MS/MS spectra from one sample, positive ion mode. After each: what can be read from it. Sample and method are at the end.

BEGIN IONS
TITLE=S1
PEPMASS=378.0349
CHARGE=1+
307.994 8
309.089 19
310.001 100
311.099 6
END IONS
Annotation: Reads as inorganic or metal-containing ion. A better scan would help confirm this. (p = 0.78). It comes off at 40 s. Collision energy 35.

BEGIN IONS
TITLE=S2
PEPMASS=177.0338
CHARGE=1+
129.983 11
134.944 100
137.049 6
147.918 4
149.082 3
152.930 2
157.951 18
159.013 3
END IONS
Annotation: Reads as inorganic or metal-containing ion. A better scan would help confirm this. (p = 0.78). It comes off at 41 s. Collision energy 35.

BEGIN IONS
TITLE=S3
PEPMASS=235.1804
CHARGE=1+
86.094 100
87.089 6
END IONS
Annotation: Best ion formula, uncertain: C14H23N2O+. Some main peaks are unassigned, so the spectrum may be mixed. It comes off at 41 s. Collision energy 35.

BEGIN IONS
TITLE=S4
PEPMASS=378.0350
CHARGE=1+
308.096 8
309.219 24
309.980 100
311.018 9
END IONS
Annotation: Reads as inorganic or metal-containing ion. A better scan would help confirm this. (p = 0.78). It comes off at 42 s. Collision energy 35.

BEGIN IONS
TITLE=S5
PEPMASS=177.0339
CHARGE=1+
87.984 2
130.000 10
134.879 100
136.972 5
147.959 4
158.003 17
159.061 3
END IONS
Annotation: Reads as inorganic or metal-containing ion. A better scan would help confirm this. (p = 0.78). It comes off at 43 s. Collision energy 35.

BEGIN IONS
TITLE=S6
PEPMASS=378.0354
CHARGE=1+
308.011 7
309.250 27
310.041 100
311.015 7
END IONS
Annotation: Reads as inorganic or metal-containing ion. A better scan would help confirm this. (p = 0.78). It comes off at 44 s. Collision energy 35.

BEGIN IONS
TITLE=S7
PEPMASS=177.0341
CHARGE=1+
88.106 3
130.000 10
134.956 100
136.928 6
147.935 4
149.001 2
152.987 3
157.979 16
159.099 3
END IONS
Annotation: Reads as inorganic or metal-containing ion. A better scan would help confirm this. (p = 0.78). It comes off at 45 s. Collision energy 35.

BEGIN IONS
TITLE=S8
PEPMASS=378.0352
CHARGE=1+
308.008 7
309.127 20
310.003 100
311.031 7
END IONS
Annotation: Reads as inorganic or metal-containing ion. A better scan would help confirm this. (p = 0.78). It comes off at 46 s. Collision energy 35.

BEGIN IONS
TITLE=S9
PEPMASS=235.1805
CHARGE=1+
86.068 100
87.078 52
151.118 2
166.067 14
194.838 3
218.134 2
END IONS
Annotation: Best ion formula, uncertain: C14H23N2O+. Some main peaks are unassigned, so the spectrum may be mixed. It comes off at 47 s. Collision energy 35.

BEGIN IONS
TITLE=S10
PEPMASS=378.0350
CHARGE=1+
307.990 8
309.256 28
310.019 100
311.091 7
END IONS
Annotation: Reads as inorganic or metal-containing ion. A better scan would help confirm this. (p = 0.78). It comes off at 48 s. Collision energy 35.

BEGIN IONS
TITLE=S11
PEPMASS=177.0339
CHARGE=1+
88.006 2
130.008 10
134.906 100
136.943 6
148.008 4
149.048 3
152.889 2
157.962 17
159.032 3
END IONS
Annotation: Reads as inorganic or metal-containing ion. A better scan would help confirm this. (p = 0.78). It comes off at 48 s. Collision energy 35.

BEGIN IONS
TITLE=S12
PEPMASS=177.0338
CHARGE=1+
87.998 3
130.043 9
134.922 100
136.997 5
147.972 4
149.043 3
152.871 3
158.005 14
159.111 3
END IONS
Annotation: Reads as inorganic or metal-containing ion. (p = 0.80). It comes off at 50 s. Collision energy 35.

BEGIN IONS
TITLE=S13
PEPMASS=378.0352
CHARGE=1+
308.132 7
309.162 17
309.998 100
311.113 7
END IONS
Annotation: Reads as inorganic or metal-containing ion. A better scan would help confirm this. (p = 0.78). It comes off at 52 s. Collision energy 35.

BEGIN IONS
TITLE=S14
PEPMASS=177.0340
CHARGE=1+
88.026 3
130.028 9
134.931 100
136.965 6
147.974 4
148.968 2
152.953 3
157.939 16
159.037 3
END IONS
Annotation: Reads as inorganic or metal-containing ion. A better scan would help confirm this. (p = 0.78). It comes off at 52 s. Collision energy 35.

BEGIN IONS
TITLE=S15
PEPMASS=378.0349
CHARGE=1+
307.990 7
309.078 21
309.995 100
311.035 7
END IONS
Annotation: Reads as inorganic or metal-containing ion. A better scan would help confirm this. (p = 0.78). It comes off at 53 s. Collision energy 35.

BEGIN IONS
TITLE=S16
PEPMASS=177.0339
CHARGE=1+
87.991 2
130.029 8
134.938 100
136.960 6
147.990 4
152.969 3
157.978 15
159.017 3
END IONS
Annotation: Reads as inorganic or metal-containing ion. (p = 0.80). It comes off at 54 s. Collision energy 35.

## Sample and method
Listed for the study as a whole: Jatropha curcas, blank sample
MS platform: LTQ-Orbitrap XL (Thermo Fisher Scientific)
Run details: tissue: fruit; isolate: KDRI2022_SE15_JC0003; dev stage: stage 3; organism: Jatropha curcas
Title: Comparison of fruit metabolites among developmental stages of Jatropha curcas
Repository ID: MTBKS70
